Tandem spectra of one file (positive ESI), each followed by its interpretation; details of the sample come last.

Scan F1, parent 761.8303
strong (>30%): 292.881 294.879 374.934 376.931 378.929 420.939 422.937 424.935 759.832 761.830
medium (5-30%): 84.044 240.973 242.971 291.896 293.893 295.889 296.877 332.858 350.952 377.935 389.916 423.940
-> Small ions: 84.044 C4H6NO+. Possible markers: 84.044 (glutamate or glutamine fragment). No formula scored well. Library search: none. Retention 6.9 min.

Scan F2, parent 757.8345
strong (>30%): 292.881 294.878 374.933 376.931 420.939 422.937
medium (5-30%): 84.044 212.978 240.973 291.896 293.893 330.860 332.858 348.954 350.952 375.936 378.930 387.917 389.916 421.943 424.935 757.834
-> Small ions: 84.044 C4H6NO+. Possible markers: 84.044 (glutamate or glutamine fragment). No formula scored well. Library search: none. Retention 6.9 min.

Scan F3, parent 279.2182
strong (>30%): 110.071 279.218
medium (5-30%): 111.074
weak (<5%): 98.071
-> Candidate ion formulas, none certain: C15H27N4O+ (86% of fragment height). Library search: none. Retention 6.9 min.

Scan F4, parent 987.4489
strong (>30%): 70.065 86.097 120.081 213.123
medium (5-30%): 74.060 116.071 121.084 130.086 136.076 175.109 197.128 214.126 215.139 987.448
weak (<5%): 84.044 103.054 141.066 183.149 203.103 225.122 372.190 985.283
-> Small ions: 120.081 C8H10N+, 116.071 C5H10NO2+, 86.097 C5H12N+, 74.060 C3H8NO+, 70.065 C4H8N+. Possible markers: 120.081 (phenylalanine immonium), 86.097 (leucine or isoleucine immonium), 70.065 (proline immonium). No formula scored well. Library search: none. Retention 6.9 min.

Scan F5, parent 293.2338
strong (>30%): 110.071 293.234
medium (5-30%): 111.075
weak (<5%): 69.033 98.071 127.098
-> Ion C16H29N4O+, likely [M+H]+ of C16H28N4O; structure open. Estimated probability 0.86. Retention 6.9 min.
Peaks: 98.071 C4H8N3+; 110.071 C5H8N3+; 127.098 C5H11N4+; 293.234 C16H29N4O+ precursor

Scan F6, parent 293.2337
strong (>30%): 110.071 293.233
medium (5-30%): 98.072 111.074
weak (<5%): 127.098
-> Ion C16H29N4O+, likely [M+H]+ of C16H28N4O; structure open. Estimated probability 0.86. Retention 7.0 min.
Peaks: 98.072 C4H8N3+; 110.071 C5H8N3+; 127.098 C5H11N4+; 293.233 C16H29N4O+ precursor

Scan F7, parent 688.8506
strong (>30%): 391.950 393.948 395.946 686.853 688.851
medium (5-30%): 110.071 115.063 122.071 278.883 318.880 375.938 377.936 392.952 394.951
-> Likely inorganic or metal-containing ion. Estimated probability 0.80. Retention 7.0 min.

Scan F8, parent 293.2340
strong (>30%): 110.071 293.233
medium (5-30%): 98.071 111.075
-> Ion C16H29N4O+, likely [M+H]+ of C16H28N4O; structure open. Estimated probability 0.86. Retention 7.0 min.
Peaks: 98.071 C4H8N3+; 110.071 C5H8N3+; 293.233 C16H29N4O+ precursor

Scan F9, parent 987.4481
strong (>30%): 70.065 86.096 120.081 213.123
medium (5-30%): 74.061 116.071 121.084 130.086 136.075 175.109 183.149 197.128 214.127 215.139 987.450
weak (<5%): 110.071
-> Small ions: 120.081 C8H10N+, 116.071 C5H10NO2+, 86.096 C5H12N+, 74.061 C3H8NO+, 70.065 C4H8N+. Possible markers: 120.081 (phenylalanine immonium), 86.096 (leucine or isoleucine immonium), 70.065 (proline immonium). No formula scored well. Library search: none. Retention 7.0 min.

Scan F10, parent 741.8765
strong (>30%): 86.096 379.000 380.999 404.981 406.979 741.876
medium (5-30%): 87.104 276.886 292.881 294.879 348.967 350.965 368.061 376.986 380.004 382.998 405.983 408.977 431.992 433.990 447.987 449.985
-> Small ions: 86.096 C5H12N+. Possible markers: 86.096 (leucine or isoleucine immonium). No formula scored well. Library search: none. Retention 7.0 min.

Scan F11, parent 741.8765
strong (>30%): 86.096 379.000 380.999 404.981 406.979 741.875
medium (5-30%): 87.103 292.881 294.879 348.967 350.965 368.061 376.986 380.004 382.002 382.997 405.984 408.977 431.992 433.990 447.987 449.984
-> Small ions: 86.096 C5H12N+. Possible markers: 86.096 (leucine or isoleucine immonium). No formula scored well. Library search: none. Retention 7.1 min.

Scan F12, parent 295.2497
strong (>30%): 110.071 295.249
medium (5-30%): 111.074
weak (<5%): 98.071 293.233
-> Ion C16H31N4O+, likely [M+H]+ of C16H30N4O; structure open. Estimated probability 0.84. Retention 7.1 min.
Peaks: 98.071 C4H8N3+; 110.071 C5H8N3+; 295.249 C16H31N4O+ precursor

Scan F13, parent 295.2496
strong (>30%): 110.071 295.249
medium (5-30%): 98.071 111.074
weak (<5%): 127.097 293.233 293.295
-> Ion C16H31N4O+, likely [M+H]+ of C16H30N4O; structure open. Estimated probability 0.84. Retention 7.1 min.
Peaks: 98.071 C4H8N3+; 110.071 C5H8N3+; 295.249 C16H31N4O+ precursor

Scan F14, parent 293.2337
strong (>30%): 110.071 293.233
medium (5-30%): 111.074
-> Ion C16H29N4O+, likely [M+H]+ of C16H28N4O; structure open. Estimated probability 0.86. Retention 7.2 min.
Peaks: 110.071 C5H8N3+; 293.233 C16H29N4O+ precursor

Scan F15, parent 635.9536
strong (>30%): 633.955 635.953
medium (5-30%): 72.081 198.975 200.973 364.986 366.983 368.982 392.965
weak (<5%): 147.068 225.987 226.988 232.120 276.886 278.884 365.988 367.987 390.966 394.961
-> Likely inorganic or metal-containing ion. Estimated probability 0.80. Retention 7.2 min.

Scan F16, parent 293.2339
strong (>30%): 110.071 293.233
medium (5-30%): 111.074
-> Ion C16H29N4O+, likely [M+H]+ of C16H28N4O; structure open. Estimated probability 0.86. Retention 7.2 min.
Peaks: 110.071 C5H8N3+; 293.233 C16H29N4O+ precursor

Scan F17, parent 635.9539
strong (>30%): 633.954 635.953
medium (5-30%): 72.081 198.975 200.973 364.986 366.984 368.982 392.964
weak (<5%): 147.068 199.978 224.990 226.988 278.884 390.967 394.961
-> Likely inorganic or metal-containing ion. Estimated probability 0.80. Retention 7.2 min.

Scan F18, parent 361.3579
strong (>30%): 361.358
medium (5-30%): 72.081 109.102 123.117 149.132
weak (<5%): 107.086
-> Ion C24H45N2+, likely [M+H]+ of C24H44N2; structure open. This scan alone may not settle the call. Estimated probability 0.82. Retention 7.4 min.
Peaks: 72.081 C4H10N+; 107.086 C8H11+; 109.102 C8H13+; 123.117 C9H15+; 149.132 C11H17+; 361.358 C24H45N2+ precursor

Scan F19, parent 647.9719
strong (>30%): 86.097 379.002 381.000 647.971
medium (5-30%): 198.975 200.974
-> Ion C23H29Br3N3O4+, likely [M+H]+ of C23H28Br3N3O4; structure open. Estimated probability 0.78. Retention 7.5 min.
Peaks: 86.097 C5H12N+; 198.975 C8H8BrO+; 200.974 C4H10BrO4+; 379.002 C13H21Br2N2O+; 647.971 C23H29Br3N3O4+ precursor
Chance of each structure for C23H28Br3N3O4 [M+H]+: Aplysamine-2, COc1ccc(CC(=NO)C(=O)NCCc2cc(Br)c(OCCCN(C)C)c(Br)c2)cc1Br, p=43%; not listed, p=57%

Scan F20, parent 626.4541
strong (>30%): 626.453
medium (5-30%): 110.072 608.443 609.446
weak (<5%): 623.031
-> Tentative composition C37H60N3O5+. This scan alone may not settle the call. Estimated probability 0.69. Retention 7.5 min.
Peaks: 110.072 C5H8N3+; 608.443 C37H58N3O4+; 626.453 C37H60N3O5+ precursor

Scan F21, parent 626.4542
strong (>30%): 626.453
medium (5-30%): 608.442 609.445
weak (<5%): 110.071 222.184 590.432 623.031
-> Tentative composition C37H60N3O5+. This scan alone may not settle the call. Estimated probability 0.69. Retention 7.6 min.
Peaks: 110.071 C5H8N3+; 222.184 C14H24NO+; 590.432 C37H56N3O3+; 608.442 C37H58N3O4+; 626.453 C37H60N3O5+ precursor

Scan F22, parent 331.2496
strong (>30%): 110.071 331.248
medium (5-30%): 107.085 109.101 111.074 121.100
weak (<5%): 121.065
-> Small ions: 109.101 C8H13+, 107.085 C8H11+. Candidate ion formulas, none certain: C19H31N4O+ (90% of fragment height); C18H35O5+ (90% of fragment height). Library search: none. Retention 7.7 min.

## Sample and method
Organism: Pseudoceratina (sponge)
Preparation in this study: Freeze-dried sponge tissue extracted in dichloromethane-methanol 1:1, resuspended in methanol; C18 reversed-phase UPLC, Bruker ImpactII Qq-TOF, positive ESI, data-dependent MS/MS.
Run details: extract: dichloromethane-methanol (1:1); setting: Solomon Islands; material: frozen sponge tissue; method: C18 reversed phase, positive ESI, Bruker ImpactII Qq-TOF
Project: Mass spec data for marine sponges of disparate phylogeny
